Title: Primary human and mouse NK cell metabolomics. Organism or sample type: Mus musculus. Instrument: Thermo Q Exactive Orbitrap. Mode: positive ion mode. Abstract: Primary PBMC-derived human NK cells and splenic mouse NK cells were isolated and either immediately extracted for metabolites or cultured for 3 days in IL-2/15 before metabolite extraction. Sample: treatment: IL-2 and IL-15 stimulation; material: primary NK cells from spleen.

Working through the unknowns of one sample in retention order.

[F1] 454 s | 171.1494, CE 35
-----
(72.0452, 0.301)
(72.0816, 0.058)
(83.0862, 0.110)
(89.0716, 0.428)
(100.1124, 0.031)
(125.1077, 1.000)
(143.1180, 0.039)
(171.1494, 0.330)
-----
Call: C9H19N2O+; most likely C9H18N2O as [M+H]+. No structure assigned. Confidence 0.80. The spectrum may be mixed.
Peak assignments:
171.1494 C9H19N2O+ (precursor)
125.1077 C7H13N2+
89.0716 C3H9N2O+
83.0862 C6H11+
72.0816 C4H10N+
72.0452 C3H6NO+

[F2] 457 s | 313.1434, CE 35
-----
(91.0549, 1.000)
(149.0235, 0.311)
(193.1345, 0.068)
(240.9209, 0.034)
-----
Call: [M+H]+ of C19H20O4; probably Benzyl butyl phthalate, CCCCOC(=O)c1ccccc1C(=O)OCc1ccccc1 or a near isomer. Class: Benzene and substituted derivatives. Confidence 0.86.
Candidates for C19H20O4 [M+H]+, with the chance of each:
Benzyl butyl phthalate, CCCCOC(=O)c1ccccc1C(=O)OCc1ccccc1 (86%)
not listed (14%)
Peak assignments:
149.0235 C8H5O3+
91.0549 C7H7+

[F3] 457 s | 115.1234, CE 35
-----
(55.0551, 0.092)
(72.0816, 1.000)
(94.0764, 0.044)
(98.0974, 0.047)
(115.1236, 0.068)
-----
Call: C6H15N2+; most likely C6H14N2 as [M+H]+. No structure assigned. Confidence 0.73.
Peak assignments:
115.1236 C6H15N2+ (precursor)
98.0974 C6H12N+
72.0816 C4H10N+
55.0551 C4H7+

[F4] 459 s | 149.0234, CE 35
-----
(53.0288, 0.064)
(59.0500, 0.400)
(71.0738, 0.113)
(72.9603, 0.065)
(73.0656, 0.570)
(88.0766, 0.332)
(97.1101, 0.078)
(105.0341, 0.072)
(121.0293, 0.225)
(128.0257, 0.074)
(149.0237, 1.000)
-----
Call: The ion is C8H5O3+. Possibly formed in the source. Much of the strong signal is not assigned to this ion.

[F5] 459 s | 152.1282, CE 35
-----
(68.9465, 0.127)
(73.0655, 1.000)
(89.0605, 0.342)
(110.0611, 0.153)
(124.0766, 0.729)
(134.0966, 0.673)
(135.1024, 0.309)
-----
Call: Tentatively 2-(2-Ethoxyethoxy)ethanol, CCOCCOCCO or a related isomer (C6H14O3, [M+NH4]+). The spectrum may be mixed.

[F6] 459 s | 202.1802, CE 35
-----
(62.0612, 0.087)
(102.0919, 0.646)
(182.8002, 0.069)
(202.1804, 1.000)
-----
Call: Tentative composition C11H24NO2+. Confidence 0.90.
Candidates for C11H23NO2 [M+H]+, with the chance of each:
4-Hydroxy-1-(2-hydroxyethyl)-2,2,6,6-tetramethylpiperidine, CC1(C)CC(O)CC(C)(C)N1CCO (40%)
not listed (60%)
Peak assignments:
202.1804 C11H24NO2+ (precursor)
102.0919 C5H12NO+
62.0612 C2H8NO+

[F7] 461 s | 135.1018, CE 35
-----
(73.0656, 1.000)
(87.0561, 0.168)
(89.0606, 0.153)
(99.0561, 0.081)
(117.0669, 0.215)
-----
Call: Tentatively 2-(2-Ethoxyethoxy)ethanol, CCOCCOCCO or a related isomer (C6H14O3, [M+H]+). Confidence 0.52.
Candidates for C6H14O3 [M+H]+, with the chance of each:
2-(2-Ethoxyethoxy)ethanol, CCOCCOCCO (47%)
not listed (53%)
Peak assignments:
89.0606 C4H9O2+
73.0656 C4H9O+

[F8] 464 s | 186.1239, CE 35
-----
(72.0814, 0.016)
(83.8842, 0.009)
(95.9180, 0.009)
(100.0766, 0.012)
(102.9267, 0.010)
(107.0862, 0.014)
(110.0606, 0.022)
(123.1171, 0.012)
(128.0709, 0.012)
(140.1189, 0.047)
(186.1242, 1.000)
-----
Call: Tentative composition C8H16N3O2+. The call may need more than this one scan. Confidence 0.71.
Peak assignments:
186.1242 C8H16N3O2+ (precursor)
140.1189 C7H14N3+
128.0709 C6H10NO2+
110.0606 C6H8NO+
100.0766 C5H10NO+
72.0814 C4H10N+

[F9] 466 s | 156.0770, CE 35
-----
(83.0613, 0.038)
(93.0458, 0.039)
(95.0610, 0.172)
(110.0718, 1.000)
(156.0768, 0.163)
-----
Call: [M+H]+ of C6H9N3O2; probably histidine, NC(Cc1c[nH]cn1)C(=O)O or a near isomer. Confidence 0.77.
Candidates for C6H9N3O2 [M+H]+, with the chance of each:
histidine, NC(Cc1c[nH]cn1)C(=O)O (45%)
not listed (55%)
Peak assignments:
156.0768 C6H10N3O2+ (precursor)
110.0718 C5H8N3+
95.0610 C5H7N2+

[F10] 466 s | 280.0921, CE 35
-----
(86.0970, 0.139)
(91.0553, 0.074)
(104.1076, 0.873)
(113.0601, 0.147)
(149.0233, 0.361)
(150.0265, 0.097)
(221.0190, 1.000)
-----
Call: Tentatively Glycero-3-phosphocholine, C[N+](C)(C)CCOP(=O)([O-])OCC(O)CO or a related isomer (C8H20NO6P, [M+Na]+). Confidence 0.67.
Candidates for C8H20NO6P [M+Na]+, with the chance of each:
Glycero-3-phosphocholine, C[N+](C)(C)CCOP(=O)([O-])OCC(O)CO (35%)
beta-glycerylphosphocholine, C[N+](C)(C)CCOP(=O)([O-])OC(CO)CO (6%)
not listed (59%)
Peak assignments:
221.0190 C5H11NaO6P+
113.0601 C6H9O2+
104.1076 C5H14NO+
91.0553 C7H7+
86.0970 C5H12N+

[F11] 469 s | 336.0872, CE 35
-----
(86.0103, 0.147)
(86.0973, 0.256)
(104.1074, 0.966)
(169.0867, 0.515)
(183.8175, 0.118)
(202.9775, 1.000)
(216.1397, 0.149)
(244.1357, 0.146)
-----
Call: Small ions: 104.1074 C5H14NO+, 86.0973 C5H12N+. Possible markers: 104.1074 (choline), 86.0973 (leucine or isoleucine immonium). Formula candidates: C11H18N3O7S+ (score 0.22, explains 76%).

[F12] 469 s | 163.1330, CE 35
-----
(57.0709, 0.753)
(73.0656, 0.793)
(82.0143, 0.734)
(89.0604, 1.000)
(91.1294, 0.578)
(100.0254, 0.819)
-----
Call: C8H19O3+; most likely C8H18O3 as [M+H]+. No structure assigned. Confidence 0.74.
Candidates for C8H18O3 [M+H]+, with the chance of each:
Diethylene glycol diethyl ether, CCOCCOCCOCC (44%)
not listed (56%)
Peak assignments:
89.0604 C4H9O2+
73.0656 C4H9O+
57.0709 C4H9+

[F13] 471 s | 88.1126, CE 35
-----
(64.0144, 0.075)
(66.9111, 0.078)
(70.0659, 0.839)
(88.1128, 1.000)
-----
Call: Tentative composition C5H14N+.

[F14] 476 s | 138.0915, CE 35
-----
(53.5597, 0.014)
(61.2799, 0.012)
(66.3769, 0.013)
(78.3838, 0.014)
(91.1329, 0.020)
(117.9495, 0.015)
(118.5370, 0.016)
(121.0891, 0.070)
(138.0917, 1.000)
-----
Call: Tentative composition C8H12NO+. This scan alone may not settle the call.

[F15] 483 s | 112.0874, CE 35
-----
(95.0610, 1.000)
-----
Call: C5H10N3+; most likely C5H9N3 as [M+H]+. No structure assigned. Confidence 0.78.
Candidates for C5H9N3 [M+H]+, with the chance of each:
Betazole, NCCc1ccn[nH]1 (30%)
Histamine, NCCc1c[nH]cn1 (5%)
2,5-dihydro-1H-pyrrole-2-carboximidamide, N=C(N)C1C=CCN1 (4%)
not listed (61%)
Peak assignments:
95.0610 C5H7N2+

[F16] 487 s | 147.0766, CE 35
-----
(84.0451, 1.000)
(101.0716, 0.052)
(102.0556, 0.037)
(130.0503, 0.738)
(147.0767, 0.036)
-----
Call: Tentatively Glutamine, NC(=O)CCC(N)C(=O)O or a related isomer (C5H10N2O3, [M+H]+). Class: Carboxylic acids and derivatives. Confidence 0.56.
Candidates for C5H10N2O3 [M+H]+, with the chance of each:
Glutamine, NC(=O)CCC(N)C(=O)O (46%)
not listed (54%)
Peak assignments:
147.0767 C5H11N2O3+ (precursor)
130.0503 C5H8NO3+
101.0716 C4H9N2O+
84.0451 C4H6NO+

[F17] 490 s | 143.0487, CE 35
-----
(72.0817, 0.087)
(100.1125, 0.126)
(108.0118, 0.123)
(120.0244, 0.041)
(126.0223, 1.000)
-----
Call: Likely Taurine, NCCS(=O)(=O)O (C2H7NO3S, [M+NH4]+). Confidence 0.75.
Candidates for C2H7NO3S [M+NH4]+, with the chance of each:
Taurine, NCCS(=O)(=O)O (75%)
not listed (25%)
Peak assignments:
126.0223 C2H8NO3S+
108.0118 C2H6NO2S+

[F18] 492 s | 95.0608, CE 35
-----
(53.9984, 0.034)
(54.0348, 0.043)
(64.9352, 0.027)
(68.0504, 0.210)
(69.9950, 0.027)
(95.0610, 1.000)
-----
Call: C5H7N2+; most likely C5H6N2 as [M+H]+. No structure assigned. Confidence 0.86.
Candidates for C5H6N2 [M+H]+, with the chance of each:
2-methylpyrazine, Cc1cnccn1 (34%)
3-Pyridinamine, Nc1cccnc1 (8%)
1-Vinylimidazole, C=Cn1ccnc1 (5%)
not listed (53%)
Peak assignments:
95.0610 C5H7N2+ (precursor)
68.0504 C4H6N+
54.0348 C3H4N+

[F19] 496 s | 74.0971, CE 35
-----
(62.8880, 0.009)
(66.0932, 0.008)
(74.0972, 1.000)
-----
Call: The ion is C4H12N+. Possibly formed in the source.
